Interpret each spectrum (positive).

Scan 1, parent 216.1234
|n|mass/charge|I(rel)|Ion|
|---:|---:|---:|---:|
|1|55.0044|4||
|2|58.0656|4|C3H8N+ loss of C7H10O4|
|3|61.9278|4||
|4|84.9599|6||
|5|100.0756|6|C5H10NO+ loss of C5H8O3|
|6|101.0598|8|C5H9O2+ loss of C5H9NO2|
|7|107.0425|4||
|8|156.1023|70|C8H14NO2+ loss of C2H4O2|
|9|157.0263|100||
|10|158.0302|7||
|11|174.1131|36|C8H16NO3+ loss of C2H2O|
|12|182.8298|4||
|13|216.1214|10|C10H18NO4+ precursor|
Call: Tentative composition C10H18NO4+. RT = 1.0 min

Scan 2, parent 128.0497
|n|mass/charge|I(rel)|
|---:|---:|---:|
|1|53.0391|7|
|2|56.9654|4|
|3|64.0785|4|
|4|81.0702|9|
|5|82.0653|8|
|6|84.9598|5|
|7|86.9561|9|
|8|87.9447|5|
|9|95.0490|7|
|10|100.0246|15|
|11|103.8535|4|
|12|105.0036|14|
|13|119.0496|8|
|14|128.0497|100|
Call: Tentative composition C9H6N+. Another ion of the same compound would help confirm this. RT = 1.1 min

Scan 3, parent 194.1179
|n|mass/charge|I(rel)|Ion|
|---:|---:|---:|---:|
|1|58.0657|16|C3H8N+ loss of C8H8O2|
|2|84.9600|2||
|3|105.0698|1||
|4|107.0492|4|C7H7O+ loss of C4H9NO|
|5|135.0442|60|C8H7O2+ loss of C3H9N|
|6|136.0476|3||
|7|138.0664|1||
|8|170.9146|4||
|9|188.9246|14||
|10|194.1178|100|C11H16NO2+ precursor|
Call: [M]+ of C11H16NO2; best candidate, uncertain: (4-carboxyphenyl)methyl-trimethylazanium, C[N+](C)(C)Cc1ccc(C(=O)O)cc1. Likely class: Benzene and substituted derivatives. RT = 1.1 min.
Ranked candidates for C11H16NO2 [M]+: 67% (4-carboxyphenyl)methyl-trimethylazanium, C[N+](C)(C)Cc1ccc(C(=O)O)cc1 | 3% (3-carboxyphenyl)methyl-trimethylazanium, C[N+](C)(C)Cc1cccc(C(=O)O)c1 | 30% not listed

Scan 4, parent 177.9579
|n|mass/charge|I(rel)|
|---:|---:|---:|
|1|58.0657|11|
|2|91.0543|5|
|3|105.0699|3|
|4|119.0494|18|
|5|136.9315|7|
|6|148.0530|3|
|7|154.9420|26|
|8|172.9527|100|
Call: Likely inorganic or metal-containing ion. A better scan would help confirm this. RT = 1.1 min

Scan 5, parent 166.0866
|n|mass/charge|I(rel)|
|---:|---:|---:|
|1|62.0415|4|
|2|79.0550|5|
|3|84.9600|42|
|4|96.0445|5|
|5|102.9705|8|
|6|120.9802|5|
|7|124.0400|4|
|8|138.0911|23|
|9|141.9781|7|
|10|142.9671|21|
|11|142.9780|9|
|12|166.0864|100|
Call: Composition C9H12NO2+; not identified further. A better scan would help confirm this. RT = 1.1 min

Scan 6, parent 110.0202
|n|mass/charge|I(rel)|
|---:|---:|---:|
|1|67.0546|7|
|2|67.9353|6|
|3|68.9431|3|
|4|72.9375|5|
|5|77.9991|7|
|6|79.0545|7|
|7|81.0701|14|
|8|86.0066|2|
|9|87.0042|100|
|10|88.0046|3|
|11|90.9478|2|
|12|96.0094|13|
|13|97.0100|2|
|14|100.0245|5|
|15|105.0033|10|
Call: Likely magnesium adduct ion: MgC2H4N3O+. A better scan would help confirm this. RT = 1.2 min

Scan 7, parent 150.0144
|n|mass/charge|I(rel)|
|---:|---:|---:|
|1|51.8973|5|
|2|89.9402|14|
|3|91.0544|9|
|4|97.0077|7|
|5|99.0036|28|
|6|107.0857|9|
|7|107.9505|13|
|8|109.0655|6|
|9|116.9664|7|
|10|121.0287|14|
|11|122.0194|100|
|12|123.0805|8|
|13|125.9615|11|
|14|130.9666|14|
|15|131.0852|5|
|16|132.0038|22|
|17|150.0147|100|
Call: Precursor loses H2O to 132.0038, CO to 122.0194. Formula: undetermined. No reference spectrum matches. RT = 1.4 min

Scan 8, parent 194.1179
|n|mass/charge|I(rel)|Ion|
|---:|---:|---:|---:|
|1|58.0657|19|C3H8N+ loss of C8H8O2|
|2|84.9599|2||
|3|107.0493|3|C7H7O+ loss of C4H9NO|
|4|135.0443|54|C8H7O2+ loss of C3H9N|
|5|136.0480|2||
|6|138.0665|2||
|7|170.9138|3||
|8|188.9249|10||
|9|194.1179|100|C11H16NO2+ precursor|
Call: [M]+ of C11H16NO2; best candidate, uncertain: (4-carboxyphenyl)methyl-trimethylazanium, C[N+](C)(C)Cc1ccc(C(=O)O)cc1. RT = 1.6 min.
Ranked candidates for C11H16NO2 [M]+: 67% (4-carboxyphenyl)methyl-trimethylazanium, C[N+](C)(C)Cc1ccc(C(=O)O)cc1 | 3% (3-carboxyphenyl)methyl-trimethylazanium, C[N+](C)(C)Cc1cccc(C(=O)O)c1 | 30% not listed

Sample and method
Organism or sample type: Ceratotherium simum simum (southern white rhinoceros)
Acquired on: Q Exactive
Study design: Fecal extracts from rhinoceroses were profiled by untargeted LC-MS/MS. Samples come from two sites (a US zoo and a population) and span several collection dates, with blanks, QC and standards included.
Material: feces
Setting: zoo
Latitude and longitude as deposited: 32.88 N, 117.23 W
Sex: female
Extract: methanol-water (1:1)
Method: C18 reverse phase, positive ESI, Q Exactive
Health: healthy
Dataset: SD Zoo - Rhino fecal samples 2019
Keywords: Rhino, fecal
